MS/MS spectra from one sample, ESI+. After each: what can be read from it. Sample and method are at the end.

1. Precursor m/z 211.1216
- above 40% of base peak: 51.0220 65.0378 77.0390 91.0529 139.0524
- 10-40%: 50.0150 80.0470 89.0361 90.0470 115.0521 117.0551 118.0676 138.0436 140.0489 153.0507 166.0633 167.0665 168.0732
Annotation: Ion C14H15N2+, likely [M+H]+ of C14H14N2; structure open. Observed at 111 s.
Candidates for C14H14N2 [M+H]+, with the chance of each: 0.07 N,N-diphenylaziridin-1-amine, c1ccc(N(c2ccccc2)N2CC2)cc1; 0.05 2-ethenyl-1,1-diphenylhydrazine, C=CNN(c1ccccc1)c1ccccc1; 0.88 something else
Peak formulas, by exact mass: 166.0633 C12H8N+ (C2H7N lost); 140.0489 C10H6N+ (C4H9N lost); 139.0524 C11H7+ (C3H8N2 lost); 91.0529 C7H7+ (C7H8N2 lost); 77.0390 C6H5+ (C8H10N2 lost); 65.0378 C5H5+ (C9H10N2 lost); 51.0220 C4H3+ (C10H12N2 lost)

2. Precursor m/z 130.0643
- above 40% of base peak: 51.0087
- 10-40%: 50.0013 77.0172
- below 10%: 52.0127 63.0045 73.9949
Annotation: [M+H]+ of C9H7N, probably Quinoline, c1ccc2ncccc2c1. Observed at 80 s.
Candidates for C9H7N [M+H]+, with the chance of each: 0.74 Quinoline, c1ccc2ncccc2c1; 0.06 Isoquinoline, c1ccc2cnccc2c1; 0.20 something else
Peak formulas, by exact mass: 50.0013 C3N+ (C6H8 lost)

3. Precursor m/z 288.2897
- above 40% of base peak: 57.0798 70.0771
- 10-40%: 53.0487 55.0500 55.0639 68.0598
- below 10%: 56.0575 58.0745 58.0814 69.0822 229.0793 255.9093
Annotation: The ion is C17H38NO2+. This scan alone may not settle the call. Much of the strong signal is not assigned to this ion. Observed at 125 s.

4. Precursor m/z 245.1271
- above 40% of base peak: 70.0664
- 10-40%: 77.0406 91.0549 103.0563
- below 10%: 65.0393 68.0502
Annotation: [M+H]+ of C14H16N2O2; a weak lead is cyclo(L-Phe-D-Pro), O=C1NC(Cc2ccccc2)C(=O)N2CCCC12 or something close to it. Observed at 78 s.
Candidates for C14H16N2O2 [M+H]+, with the chance of each: 0.69 cyclo(L-Phe-D-Pro), O=C1NC(Cc2ccccc2)C(=O)N2CCCC12; 0.31 something else
Peak formulas, by exact mass: 91.0549 C7H7+ (C7H10N2O2 lost); 70.0664 C4H8N+ (C10H9NO2 lost); 68.0502 C4H6N+ (C10H11NO2 lost); 65.0393 C5H5+ (C9H12N2O2 lost)

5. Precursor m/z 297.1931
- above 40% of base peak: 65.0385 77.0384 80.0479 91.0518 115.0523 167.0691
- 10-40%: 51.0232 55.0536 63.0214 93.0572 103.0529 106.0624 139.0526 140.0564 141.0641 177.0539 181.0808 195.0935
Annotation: Ion C19H25N2O+, likely [M+H]+ of C19H24N2O; structure open. Observed at 103 s.
Peak formulas, by exact mass: 139.0526 C11H7+ (C8H18N2O lost); 115.0523 C9H7+ (C10H18N2O lost); 103.0529 C8H7+ (C11H18N2O lost); 80.0479 C5H6N+; 77.0384 C6H5+; 65.0385 C5H5+; 63.0214 C5H3+; 55.0536 C4H7+; 51.0232 C4H3+

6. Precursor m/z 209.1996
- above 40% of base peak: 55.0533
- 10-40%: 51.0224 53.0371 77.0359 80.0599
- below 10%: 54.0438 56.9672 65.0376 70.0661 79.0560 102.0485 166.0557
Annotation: The ion is C13H25N2+. This scan alone may not settle the call. Observed at 94 s.
Candidates for C13H24N2 [M+H]+, with the chance of each: 0.13 N,N'-dicyclohexylmethanimidamide, C(=NC1CCCCC1)NC1CCCCC1; 0.87 something else
Peak formulas, by exact mass: 70.0661 C4H8N+ (C9H17N lost); 65.0376 C5H5+ (C8H20N2 lost); 55.0533 C4H7+ (C9H18N2 lost); 53.0371 C4H5+ (C9H20N2 lost); 51.0224 C4H3+ (C9H22N2 lost)

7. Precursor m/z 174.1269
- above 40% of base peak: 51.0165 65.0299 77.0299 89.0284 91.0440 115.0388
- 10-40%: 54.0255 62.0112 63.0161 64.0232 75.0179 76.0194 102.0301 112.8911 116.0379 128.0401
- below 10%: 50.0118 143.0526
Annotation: Tentative composition C12H16N+. Much of the strong signal is not assigned to this ion. Observed at 84 s.

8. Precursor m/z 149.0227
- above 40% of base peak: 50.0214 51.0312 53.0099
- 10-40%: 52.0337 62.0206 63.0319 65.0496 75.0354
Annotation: Tentative composition C8H5O3+. This scan alone may not settle the call. Much of the strong signal is not assigned to this ion. Observed at 124 s.

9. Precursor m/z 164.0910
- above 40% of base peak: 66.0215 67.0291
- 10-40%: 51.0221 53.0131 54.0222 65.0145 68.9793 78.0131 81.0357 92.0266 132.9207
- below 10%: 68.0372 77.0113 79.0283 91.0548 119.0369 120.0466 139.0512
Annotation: Tentatively 6-dimethylaminopurine, CN(C)c1ncnc2nc[nH]c12 (C7H9N5, [M+H]+). Observed at 79 s.
Candidates for C7H9N5 [M+H]+, with the chance of each: 0.53 6-dimethylaminopurine, CN(C)c1ncnc2nc[nH]c12; 0.47 something else
Peak formulas, by exact mass: 79.0283 C4H3N2+ (C3H7N3 lost); 67.0291 C3H3N2+ (C4H7N3 lost); 65.0145 C3HN2+ (C4H9N3 lost); 53.0131 C2HN2+ (C5H9N3 lost); 51.0221 C4H3+ (C3H7N5 lost)

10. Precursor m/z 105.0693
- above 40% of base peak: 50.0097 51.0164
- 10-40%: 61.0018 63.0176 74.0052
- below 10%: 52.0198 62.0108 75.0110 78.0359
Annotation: The ion is C8H9+. Much of the strong signal is not assigned to this ion. Observed at 120 s.

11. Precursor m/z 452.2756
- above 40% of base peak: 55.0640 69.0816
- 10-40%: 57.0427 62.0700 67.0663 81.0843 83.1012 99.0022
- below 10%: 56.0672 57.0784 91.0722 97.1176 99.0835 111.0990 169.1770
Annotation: Tentative composition C21H43NO7P+. This scan alone may not settle the call. Much of the strong signal is not assigned to this ion. Observed at 126 s.

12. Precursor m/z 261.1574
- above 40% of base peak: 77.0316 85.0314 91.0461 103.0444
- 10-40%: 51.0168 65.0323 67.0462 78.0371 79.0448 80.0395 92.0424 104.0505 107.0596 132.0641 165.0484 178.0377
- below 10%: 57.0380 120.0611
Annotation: Tentative composition C15H21N2O2+. This scan alone may not settle the call. Much of the strong signal is not assigned to this ion. Observed at 91 s.

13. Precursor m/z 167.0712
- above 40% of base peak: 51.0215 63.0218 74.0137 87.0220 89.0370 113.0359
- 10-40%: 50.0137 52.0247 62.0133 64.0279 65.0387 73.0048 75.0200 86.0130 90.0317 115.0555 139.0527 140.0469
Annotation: By mass alone: 65.0387 C5H5+. Tentative formulas, best first: C9H11O3+ (score 0.34, explains 68%). Observed at 104 s.

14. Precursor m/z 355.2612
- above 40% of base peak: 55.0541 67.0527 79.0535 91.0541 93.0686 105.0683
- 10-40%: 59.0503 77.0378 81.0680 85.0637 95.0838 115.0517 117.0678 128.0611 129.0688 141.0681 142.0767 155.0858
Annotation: Tentative composition C24H35O2+. Another ion of the same compound would help confirm this. Observed at 114 s.
Peak formulas, by exact mass: 155.0858 C12H11+; 141.0681 C11H9+; 129.0688 C10H9+; 105.0683 C8H9+; 95.0838 C7H11+; 93.0686 C7H9+; 91.0541 C7H7+; 85.0637 C5H9O+; 81.0680 C6H9+; 79.0535 C6H7+; 77.0378 C6H5+; 67.0527 C5H7+; 59.0503 C3H7O+; 55.0541 C4H7+

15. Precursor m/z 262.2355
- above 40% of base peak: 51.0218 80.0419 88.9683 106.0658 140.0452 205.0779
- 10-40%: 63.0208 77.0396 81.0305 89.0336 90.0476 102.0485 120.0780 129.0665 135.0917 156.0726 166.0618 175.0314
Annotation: Tentative composition C14H32NO3+. This scan alone may not settle the call. Much of the strong signal is not assigned to this ion. Observed at 88 s.

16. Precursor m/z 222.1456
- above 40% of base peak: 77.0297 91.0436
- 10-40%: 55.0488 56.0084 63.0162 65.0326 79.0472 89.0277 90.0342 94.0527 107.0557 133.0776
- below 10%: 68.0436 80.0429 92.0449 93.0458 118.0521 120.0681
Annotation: Tentative composition C13H20NO2+. This scan alone may not settle the call. Much of the strong signal is not assigned to this ion. Observed at 84 s.

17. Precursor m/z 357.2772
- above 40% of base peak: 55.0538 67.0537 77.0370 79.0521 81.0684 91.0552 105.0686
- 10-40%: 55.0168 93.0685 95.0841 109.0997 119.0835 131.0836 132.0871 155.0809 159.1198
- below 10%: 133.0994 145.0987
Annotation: Tentative composition C24H37O2+. Observed at 135 s.
Peak formulas, by exact mass: 133.0994 C10H13+; 131.0836 C10H11+; 119.0835 C9H11+; 109.0997 C8H13+; 105.0686 C8H9+; 95.0841 C7H11+; 93.0685 C7H9+; 91.0552 C7H7+; 81.0684 C6H9+; 77.0370 C6H5+; 67.0537 C5H7+; 55.0538 C4H7+; 55.0168 C3H3O+

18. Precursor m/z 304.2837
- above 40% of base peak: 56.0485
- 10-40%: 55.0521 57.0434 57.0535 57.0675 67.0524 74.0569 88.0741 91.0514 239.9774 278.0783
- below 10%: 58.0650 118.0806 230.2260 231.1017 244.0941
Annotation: Tentative composition C17H38NO3+. This scan alone may not settle the call. Observed at 128 s.
Peak formulas, by exact mass: 88.0741 C4H10NO+; 67.0524 C5H7+; 58.0650 C3H8N+; 56.0485 C3H6N+

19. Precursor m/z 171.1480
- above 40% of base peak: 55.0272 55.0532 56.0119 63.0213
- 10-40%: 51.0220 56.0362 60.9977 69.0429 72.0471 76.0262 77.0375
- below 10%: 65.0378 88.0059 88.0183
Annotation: Ion C9H19N2O+, likely [M+H]+ of C9H18N2O; structure open. This scan alone may not settle the call. Observed at 94 s.
Peak formulas, by exact mass: 77.0375 C6H5+ (C3H14N2O lost); 69.0429 C3H5N2+ (C6H14O lost); 65.0378 C5H5+ (C4H14N2O lost); 63.0213 C5H3+ (C4H16N2O lost); 56.0119 C2H2NO+ (C7H17N lost); 55.0532 C4H7+ (C5H12N2O lost); 51.0220 C4H3+ (C5H16N2O lost)

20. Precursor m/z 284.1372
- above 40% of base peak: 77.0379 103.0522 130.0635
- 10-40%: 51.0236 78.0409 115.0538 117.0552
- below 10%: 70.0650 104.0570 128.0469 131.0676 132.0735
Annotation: Likely cyclo(L-Trp-L-Pro), O=C1NC(Cc2c[nH]c3ccccc23)C(=O)N2CCCC12 or a close isomer (C16H17N3O2, [M+H]+). Observed at 81 s.
Candidates for C16H17N3O2 [M+H]+, with the chance of each: 0.82 cyclo(L-Trp-L-Pro), O=C1NC(Cc2c[nH]c3ccccc23)C(=O)N2CCCC12; 0.18 something else
Peak formulas, by exact mass: 130.0635 C9H8N+ (C7H10N2O2 lost); 115.0538 C9H7+ (C7H11N3O2 lost); 77.0379 C6H5+; 70.0650 C4H8N+; 51.0236 C4H3+

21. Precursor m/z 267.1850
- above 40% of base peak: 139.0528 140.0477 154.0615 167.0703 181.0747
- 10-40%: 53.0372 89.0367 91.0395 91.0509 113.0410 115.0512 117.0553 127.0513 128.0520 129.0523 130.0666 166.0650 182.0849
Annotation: Reads as calcium adduct ion (CaC14H29NO+). Observed at 103 s.

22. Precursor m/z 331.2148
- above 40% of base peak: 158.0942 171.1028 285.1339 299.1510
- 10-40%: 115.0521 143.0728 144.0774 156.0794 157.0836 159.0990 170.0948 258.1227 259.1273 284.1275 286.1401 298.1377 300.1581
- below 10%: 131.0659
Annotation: Tentative composition C23H27N2+. Much of the strong signal is not assigned to this ion. Observed at 106 s.

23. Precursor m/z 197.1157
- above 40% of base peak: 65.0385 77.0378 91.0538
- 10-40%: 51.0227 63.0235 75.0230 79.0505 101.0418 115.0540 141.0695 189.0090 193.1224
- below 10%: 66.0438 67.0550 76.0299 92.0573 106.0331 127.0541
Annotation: Ion C11H17O3+, likely [M+H]+ of C11H16O3; structure open. Observed at 85 s.
Peak formulas, by exact mass: 127.0541 C10H7+ (CH10O3 lost); 115.0540 C9H7+ (C2H10O3 lost); 91.0538 C7H7+ (C4H10O3 lost); 77.0378 C6H5+ (C5H12O3 lost); 67.0550 C5H7+ (C6H10O3 lost); 65.0385 C5H5+ (C6H12O3 lost); 63.0235 C5H3+ (C6H14O3 lost); 51.0227 C4H3+ (C7H14O3 lost)

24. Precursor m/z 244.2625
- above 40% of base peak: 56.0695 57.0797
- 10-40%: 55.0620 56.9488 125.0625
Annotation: Tentative composition C15H34NO+. Much of the strong signal is not assigned to this ion. Observed at 124 s.

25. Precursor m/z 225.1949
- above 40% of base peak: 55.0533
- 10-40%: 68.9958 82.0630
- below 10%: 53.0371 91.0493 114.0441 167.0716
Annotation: Tentative composition C13H25N2O+. Observed at 122 s.
Candidates for C13H24N2O [M+H]+, with the chance of each: 0.26 bis(azepan-1-yl)methanone, O=C(N1CCCCCC1)N1CCCCCC1; 0.74 something else
Peak formulas, by exact mass: 55.0533 C4H7+ (C9H18N2O lost); 53.0371 C4H5+ (C9H20N2O lost)

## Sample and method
Species: Antarctic bacteria
Instrument: Agilent QTOF
Study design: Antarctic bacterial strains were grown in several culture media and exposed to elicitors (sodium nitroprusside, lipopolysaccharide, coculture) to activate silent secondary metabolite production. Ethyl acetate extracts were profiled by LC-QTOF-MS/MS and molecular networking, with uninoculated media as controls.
Sample metadata: medium: CGA
Project: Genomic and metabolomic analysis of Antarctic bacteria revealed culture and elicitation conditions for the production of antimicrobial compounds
